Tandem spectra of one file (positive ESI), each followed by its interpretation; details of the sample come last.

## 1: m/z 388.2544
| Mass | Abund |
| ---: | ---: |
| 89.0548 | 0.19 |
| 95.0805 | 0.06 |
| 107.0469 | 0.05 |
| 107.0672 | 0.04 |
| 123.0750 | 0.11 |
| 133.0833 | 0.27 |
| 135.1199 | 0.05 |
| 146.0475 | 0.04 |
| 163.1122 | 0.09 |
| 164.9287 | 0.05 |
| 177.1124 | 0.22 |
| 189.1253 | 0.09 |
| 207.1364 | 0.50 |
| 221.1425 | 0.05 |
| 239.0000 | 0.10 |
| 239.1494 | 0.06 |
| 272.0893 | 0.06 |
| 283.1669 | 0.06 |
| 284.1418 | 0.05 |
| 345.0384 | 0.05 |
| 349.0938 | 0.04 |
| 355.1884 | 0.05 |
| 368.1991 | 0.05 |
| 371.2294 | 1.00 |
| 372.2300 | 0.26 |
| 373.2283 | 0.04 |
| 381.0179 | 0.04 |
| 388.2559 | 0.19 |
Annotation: Ion formula probably C16H38NO9+. This ion alone may not settle the call. (p = 0.89). Retention 2.4 min.
Peak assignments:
  388.2559 precursor
  371.2294 C16H35O9+ (NH3 lost)
  239.1494 C10H23O6+
  207.1364 C13H19O2+
  189.1253 C13H17O+
  177.1124 C8H17O4+
  163.1122 C11H15O+
  107.0469 C7H7O+

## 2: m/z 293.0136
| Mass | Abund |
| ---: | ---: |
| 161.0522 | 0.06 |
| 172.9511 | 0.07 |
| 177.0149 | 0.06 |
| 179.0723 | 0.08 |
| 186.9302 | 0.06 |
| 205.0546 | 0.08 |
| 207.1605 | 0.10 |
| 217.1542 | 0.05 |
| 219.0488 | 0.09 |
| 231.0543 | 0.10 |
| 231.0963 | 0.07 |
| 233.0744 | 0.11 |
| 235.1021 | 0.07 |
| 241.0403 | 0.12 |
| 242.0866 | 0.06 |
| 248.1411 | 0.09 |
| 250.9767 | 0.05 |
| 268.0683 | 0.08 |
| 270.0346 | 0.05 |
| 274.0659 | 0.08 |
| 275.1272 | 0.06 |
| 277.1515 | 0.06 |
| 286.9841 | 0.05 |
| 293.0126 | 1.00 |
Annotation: Composition C9H10N4NaO2S2+; not identified further. This ion alone may not settle the call. Retention 2.4 min.

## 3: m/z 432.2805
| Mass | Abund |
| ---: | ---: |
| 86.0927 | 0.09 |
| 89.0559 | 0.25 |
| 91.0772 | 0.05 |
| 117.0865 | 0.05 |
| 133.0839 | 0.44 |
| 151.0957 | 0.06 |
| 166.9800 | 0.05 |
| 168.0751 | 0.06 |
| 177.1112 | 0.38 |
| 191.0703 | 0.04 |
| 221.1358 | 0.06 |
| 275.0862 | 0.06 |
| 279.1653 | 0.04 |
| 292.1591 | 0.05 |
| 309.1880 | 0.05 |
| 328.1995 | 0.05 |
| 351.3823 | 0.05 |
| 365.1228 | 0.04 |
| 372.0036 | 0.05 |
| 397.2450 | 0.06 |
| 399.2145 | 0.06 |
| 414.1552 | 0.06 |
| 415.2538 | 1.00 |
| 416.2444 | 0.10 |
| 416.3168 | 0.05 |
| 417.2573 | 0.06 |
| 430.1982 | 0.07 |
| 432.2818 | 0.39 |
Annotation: [M+NH4]+ of C18H38O10; best candidate, uncertain: Nonaethylene glycol, OCCOCCOCCOCCOCCOCCOCCOCCOCCO. This ion alone may not settle the call. (p = 0.57). Retention 2.5 min.
Peak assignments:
  432.2818 precursor
  416.2444 C17H38NO10+ (CH4 lost)
  415.2538 C18H39O10+ (NH3 lost)
  397.2450 C18H37O9+ (H2O + NH3 lost)
  221.1358 C10H21O5+
  191.0703 C11H11O3+
  177.1112 C8H17O4+
  166.9800 C3H3O8+
  151.0957 C6H15O4+
  133.0839 C6H13O3+

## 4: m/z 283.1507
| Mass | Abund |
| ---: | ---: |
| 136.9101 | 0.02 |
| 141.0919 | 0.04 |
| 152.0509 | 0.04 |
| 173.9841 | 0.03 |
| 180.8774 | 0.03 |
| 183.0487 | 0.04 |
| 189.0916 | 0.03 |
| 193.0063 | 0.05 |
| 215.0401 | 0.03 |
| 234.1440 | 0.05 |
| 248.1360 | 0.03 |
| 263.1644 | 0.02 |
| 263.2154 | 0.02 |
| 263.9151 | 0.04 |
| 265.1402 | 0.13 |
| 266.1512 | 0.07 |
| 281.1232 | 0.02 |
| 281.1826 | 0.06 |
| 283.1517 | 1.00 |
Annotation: Ion formula probably C15H23O5+. A better scan would help confirm this. Retention 2.5 min.

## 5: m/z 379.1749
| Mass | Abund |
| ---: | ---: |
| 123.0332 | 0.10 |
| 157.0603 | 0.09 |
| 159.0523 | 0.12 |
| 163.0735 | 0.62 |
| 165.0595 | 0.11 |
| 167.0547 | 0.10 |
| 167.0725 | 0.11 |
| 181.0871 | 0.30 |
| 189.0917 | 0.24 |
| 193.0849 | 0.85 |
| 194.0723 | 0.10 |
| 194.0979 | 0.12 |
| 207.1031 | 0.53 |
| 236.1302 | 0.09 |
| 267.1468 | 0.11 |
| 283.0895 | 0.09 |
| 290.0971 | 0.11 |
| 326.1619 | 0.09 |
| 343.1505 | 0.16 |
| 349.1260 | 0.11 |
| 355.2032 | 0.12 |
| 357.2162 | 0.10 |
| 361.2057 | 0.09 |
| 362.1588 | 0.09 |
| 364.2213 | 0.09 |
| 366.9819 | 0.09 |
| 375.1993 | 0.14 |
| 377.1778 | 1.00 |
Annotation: Ion formula probably C20H27O7+. Retention 2.5 min.

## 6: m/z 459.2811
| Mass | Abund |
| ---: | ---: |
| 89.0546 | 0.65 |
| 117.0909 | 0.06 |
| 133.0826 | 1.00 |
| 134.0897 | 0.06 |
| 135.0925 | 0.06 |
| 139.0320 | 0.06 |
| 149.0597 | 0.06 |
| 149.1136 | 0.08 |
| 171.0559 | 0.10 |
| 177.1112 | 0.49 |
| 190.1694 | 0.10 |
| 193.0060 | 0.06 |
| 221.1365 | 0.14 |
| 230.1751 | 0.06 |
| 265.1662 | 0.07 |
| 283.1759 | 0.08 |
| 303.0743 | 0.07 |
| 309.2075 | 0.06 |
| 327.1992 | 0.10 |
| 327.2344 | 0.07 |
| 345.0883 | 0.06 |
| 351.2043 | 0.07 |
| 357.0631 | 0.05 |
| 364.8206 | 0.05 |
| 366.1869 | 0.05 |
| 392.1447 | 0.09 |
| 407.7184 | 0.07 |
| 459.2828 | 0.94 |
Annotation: Composition C20H43O11+; not identified further. Retention 2.5 min.

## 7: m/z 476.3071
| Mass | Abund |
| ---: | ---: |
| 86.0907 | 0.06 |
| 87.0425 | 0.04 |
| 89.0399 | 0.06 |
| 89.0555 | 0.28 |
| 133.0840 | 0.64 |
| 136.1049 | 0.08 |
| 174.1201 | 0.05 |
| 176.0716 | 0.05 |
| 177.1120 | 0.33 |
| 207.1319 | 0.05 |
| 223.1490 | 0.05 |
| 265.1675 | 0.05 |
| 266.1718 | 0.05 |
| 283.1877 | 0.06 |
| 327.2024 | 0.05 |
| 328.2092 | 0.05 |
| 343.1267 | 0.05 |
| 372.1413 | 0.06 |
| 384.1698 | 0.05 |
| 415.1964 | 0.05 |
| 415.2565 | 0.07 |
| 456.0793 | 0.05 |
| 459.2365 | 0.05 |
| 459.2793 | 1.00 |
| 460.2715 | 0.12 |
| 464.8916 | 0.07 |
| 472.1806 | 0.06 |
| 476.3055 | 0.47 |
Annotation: [M+NH4]+ of C20H42O11, probably decaethylene glycol, OCCOCCOCCOCCOCCOCCOCCOCCOCCOCCO. (p = 0.83). Retention 2.5 min.
Structure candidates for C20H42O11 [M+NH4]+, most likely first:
  decaethylene glycol, OCCOCCOCCOCCOCCOCCOCCOCCOCCOCCO 83%
  something else 17%
Peak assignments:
  476.3055 precursor
  460.2715 C19H42NO11+ (CH4 lost)
  459.2793 C20H43O11+ (NH3 lost)
  328.2092 C17H30NO5+
  223.1490 C17H19+
  177.1120 C8H17O4+ from *CCOCCOCCOCCO
  176.0716 C10H10NO2+
  133.0840 C6H13O3+ from *CCOCCOCCO
  87.0425 C4H7O2+

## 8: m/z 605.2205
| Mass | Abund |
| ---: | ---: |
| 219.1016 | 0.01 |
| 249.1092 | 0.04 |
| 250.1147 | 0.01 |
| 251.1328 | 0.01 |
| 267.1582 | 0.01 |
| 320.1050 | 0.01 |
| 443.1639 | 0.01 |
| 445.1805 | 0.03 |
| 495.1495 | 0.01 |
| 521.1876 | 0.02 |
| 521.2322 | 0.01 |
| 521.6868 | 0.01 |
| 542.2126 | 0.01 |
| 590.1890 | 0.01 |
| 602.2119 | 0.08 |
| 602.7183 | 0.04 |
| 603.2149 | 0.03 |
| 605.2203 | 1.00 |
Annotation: Composition C28H38NaO13+; not identified further. Retention 2.5 min.

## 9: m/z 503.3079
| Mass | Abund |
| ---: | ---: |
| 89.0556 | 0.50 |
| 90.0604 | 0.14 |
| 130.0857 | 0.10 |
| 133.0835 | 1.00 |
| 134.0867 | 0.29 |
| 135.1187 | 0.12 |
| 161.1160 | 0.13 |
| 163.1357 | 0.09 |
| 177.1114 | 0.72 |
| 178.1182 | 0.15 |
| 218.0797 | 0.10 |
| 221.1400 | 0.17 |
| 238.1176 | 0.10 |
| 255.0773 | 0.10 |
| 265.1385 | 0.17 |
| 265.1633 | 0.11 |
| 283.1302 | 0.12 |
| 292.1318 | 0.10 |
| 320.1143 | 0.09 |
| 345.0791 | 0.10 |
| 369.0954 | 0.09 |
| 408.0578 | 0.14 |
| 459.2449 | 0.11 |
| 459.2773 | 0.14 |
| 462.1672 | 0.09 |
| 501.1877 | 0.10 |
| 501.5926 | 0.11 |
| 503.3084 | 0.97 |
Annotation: Composition C22H47O12+; not identified further. Much of the strong signal is not assigned to this ion. Retention 2.6 min.

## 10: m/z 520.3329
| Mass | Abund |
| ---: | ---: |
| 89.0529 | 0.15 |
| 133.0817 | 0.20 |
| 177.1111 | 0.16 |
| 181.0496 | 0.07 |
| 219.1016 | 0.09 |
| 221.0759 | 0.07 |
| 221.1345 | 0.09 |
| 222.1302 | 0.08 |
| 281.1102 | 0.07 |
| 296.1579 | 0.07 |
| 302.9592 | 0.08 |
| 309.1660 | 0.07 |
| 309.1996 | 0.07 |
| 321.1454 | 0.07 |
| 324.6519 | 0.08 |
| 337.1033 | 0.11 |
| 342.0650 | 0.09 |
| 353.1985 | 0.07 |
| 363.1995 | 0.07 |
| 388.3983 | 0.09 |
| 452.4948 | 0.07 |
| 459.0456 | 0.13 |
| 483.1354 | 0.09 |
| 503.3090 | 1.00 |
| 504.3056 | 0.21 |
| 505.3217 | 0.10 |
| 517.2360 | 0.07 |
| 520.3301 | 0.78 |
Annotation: [M+NH4]+ of C22H46O12, probably undecaethylene glycol, OCCOCCOCCOCCOCCOCCOCCOCCOCCOCCOCCO. A better scan would help confirm this. (p = 0.79). Retention 2.6 min.
Structure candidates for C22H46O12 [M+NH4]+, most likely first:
  undecaethylene glycol, OCCOCCOCCOCCOCCOCCOCCOCCOCCOCCOCCO 79%
  CCOC(O)COCCOCCOCCOCCOCCOCCOCCOCCOCCO 4%
  something else 17%
Peak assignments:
  520.3301 precursor
  503.3090 C22H47O12+ (NH3 lost)
  219.1016 C13H15O3+
  181.0496 C9H9O4+
  177.1111 C8H17O4+ from *CCOCCOCCOCCO

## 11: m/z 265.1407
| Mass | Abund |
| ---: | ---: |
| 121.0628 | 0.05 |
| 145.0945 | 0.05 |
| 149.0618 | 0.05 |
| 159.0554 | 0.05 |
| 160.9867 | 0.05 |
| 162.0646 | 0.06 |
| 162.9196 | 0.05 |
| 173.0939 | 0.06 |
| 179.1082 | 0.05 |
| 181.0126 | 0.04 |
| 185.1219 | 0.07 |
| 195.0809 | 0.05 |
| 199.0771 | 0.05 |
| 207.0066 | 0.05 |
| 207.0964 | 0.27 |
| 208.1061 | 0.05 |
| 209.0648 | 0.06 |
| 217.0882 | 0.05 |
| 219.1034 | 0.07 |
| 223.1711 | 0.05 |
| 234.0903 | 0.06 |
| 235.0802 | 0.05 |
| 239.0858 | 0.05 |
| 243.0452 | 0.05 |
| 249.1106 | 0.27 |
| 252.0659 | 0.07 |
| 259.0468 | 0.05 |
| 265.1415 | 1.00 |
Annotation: Ion formula probably C15H21O4+. A better scan would help confirm this. Retention 2.6 min.

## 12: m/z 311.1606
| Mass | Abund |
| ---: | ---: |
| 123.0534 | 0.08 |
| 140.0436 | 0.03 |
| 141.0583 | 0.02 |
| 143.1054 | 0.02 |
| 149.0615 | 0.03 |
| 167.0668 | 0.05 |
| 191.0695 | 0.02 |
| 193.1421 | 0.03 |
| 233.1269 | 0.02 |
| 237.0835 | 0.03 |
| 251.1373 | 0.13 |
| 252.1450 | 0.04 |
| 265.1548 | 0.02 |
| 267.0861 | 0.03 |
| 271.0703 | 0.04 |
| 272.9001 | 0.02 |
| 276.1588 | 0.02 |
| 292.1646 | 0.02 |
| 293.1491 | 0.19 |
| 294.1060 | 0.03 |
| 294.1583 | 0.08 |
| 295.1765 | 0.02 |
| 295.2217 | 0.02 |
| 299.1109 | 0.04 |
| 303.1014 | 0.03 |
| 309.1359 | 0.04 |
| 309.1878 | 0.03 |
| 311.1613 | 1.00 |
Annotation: Ion formula probably C15H23N2O5+. This ion alone may not settle the call. (p = 0.50). Retention 2.6 min.
Peak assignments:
  311.1613 precursor
  293.1491 C15H21N2O4+ (H2O lost)
  265.1548 C14H21N2O3+ (CH2O2 lost)
  251.1373 C13H19N2O3+ (C2H4O2 lost)
  237.0835 C11H13N2O4+ (C4H10O lost)
  233.1269 C13H17N2O2+ (C2H6O3 lost)
  191.0695 C11H11O3+
  167.0668 C4H11N2O5+
  143.1054 C8H15O2+
  123.0534 C6H7N2O+

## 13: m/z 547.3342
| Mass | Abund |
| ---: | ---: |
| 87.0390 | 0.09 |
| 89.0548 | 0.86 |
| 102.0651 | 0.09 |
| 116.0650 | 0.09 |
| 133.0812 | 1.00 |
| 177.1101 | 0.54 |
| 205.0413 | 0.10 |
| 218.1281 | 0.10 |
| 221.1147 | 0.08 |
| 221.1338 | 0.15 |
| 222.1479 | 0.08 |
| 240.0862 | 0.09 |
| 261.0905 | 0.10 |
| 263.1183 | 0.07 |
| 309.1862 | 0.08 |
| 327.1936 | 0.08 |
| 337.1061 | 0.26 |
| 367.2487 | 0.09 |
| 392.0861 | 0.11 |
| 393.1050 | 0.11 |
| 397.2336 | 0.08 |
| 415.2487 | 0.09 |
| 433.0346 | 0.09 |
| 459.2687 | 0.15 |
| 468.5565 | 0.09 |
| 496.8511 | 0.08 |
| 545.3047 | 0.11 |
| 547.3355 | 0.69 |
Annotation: Ion formula probably C24H51O13+. Much of the strong signal is not assigned to this ion. Retention 2.6 min.

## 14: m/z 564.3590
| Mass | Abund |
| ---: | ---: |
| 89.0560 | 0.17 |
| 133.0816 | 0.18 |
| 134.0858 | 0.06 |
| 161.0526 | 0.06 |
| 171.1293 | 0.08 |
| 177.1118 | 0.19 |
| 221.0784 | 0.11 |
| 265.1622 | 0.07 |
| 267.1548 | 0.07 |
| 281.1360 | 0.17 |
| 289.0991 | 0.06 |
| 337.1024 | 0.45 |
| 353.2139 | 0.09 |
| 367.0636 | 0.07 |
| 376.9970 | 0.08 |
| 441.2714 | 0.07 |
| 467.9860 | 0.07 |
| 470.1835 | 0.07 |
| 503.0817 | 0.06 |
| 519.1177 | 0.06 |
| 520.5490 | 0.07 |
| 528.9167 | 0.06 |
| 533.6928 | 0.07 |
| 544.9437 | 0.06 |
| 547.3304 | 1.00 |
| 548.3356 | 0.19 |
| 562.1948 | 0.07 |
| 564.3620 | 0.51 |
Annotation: [M+NH4]+ of C24H50O13, probably dodecaethylene glycol, OCCOCCOCCOCCOCCOCCOCCOCCOCCOCCOCCOCCO. Likely class: Organooxygen compounds. A better scan would help confirm this. (p = 0.72). Retention 2.6 min.
Structure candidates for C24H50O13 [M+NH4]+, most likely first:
  dodecaethylene glycol, OCCOCCOCCOCCOCCOCCOCCOCCOCCOCCOCCOCCO 72%
  something else 28%
Peak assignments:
  564.3620 precursor
  547.3304 C24H51O13+ (NH3 lost)
  281.1360 C15H21O5+
  265.1622 C12H25O6+ from *CCOCCOCCOCCOCCOCCO
  221.0784 C12H13O4+
  177.1118 C8H17O4+ from *CCOCCOCCOCCO

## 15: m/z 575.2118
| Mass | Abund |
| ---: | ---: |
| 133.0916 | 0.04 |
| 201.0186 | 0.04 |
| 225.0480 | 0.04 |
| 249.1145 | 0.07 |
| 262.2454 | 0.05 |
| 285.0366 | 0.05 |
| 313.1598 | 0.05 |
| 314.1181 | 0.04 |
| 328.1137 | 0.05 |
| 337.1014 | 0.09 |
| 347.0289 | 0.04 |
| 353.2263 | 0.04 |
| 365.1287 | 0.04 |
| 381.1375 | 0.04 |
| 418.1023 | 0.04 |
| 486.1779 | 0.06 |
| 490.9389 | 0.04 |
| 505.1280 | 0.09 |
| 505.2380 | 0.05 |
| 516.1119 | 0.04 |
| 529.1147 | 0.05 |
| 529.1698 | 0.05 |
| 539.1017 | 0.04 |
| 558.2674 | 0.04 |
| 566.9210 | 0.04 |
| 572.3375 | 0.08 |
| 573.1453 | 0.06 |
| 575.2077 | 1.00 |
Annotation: Ion formula probably C27H36NaO12+. A better scan would help confirm this. Retention 2.6 min.

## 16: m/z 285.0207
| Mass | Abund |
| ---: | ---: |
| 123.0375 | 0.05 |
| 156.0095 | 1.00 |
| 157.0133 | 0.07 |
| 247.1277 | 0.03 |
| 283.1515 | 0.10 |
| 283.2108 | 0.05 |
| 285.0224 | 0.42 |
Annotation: [M+H]+ of C10H9ClN4O2S; best candidate, uncertain: Sulfaclozine, Nc1ccc(S(=O)(=O)Nc2cncc(Cl)n2)cc1. (p = 0.58). Retention 2.6 min.
Structure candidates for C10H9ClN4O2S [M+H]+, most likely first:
  Sulfaclozine, Nc1ccc(S(=O)(=O)Nc2cncc(Cl)n2)cc1 58%
  Sulfachloropyridazine, Nc1ccc(S(=O)(=O)Nc2ccc(Cl)nn2)cc1 33%
  sulfachlorpyrazine, Nc1ccc(S(=O)(=O)Nc2cnc(Cl)cn2)cc1 3%
  something else 6%

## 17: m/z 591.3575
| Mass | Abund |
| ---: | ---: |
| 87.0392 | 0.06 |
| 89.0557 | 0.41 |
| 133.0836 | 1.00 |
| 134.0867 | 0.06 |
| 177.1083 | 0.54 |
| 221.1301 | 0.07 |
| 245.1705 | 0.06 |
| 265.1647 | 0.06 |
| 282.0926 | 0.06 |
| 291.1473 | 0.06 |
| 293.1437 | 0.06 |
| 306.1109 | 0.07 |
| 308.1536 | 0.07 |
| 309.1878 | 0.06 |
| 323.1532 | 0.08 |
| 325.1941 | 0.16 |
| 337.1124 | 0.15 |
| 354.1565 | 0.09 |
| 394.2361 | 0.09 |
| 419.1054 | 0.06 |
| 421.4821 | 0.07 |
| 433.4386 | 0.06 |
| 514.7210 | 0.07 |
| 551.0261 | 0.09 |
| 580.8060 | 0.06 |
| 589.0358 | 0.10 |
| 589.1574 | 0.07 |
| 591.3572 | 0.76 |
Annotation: Ion formula probably C26H55O14+. Much of the strong signal is not assigned to this ion. Retention 2.7 min.

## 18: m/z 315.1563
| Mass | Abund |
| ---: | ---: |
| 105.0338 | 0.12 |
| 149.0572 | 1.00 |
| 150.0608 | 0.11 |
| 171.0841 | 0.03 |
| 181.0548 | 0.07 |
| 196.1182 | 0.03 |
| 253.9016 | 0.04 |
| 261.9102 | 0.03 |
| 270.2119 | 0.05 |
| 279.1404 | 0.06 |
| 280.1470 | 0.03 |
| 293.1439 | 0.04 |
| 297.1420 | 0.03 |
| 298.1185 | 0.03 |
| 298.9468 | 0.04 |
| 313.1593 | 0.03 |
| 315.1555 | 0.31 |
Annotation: Composition C19H23O4+; not identified further. A better scan would help confirm this. Much of the strong signal is not assigned to this ion. Retention 2.7 min.

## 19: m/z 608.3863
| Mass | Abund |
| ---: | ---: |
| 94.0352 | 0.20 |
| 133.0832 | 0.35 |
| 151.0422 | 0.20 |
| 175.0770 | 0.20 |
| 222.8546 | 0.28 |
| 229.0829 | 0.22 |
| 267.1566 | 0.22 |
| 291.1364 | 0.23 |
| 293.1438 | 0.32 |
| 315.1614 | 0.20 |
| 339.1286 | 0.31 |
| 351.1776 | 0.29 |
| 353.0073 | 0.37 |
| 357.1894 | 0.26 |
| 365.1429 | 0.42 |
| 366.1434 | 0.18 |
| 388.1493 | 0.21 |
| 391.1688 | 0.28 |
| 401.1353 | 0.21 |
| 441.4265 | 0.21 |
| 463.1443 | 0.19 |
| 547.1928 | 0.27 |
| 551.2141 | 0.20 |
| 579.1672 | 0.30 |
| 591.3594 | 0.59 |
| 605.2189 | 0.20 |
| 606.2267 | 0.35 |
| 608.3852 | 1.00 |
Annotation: Composition C26H58NO14+; not identified further. A better scan would help confirm this. Much of the strong signal is not assigned to this ion. Retention 2.7 min.

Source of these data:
Organism: Homo sapiens
MS platform: maXis
Study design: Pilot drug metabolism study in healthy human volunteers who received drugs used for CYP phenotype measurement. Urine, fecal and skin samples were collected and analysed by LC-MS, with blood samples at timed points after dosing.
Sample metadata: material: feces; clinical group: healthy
Project: DrugMetabolism
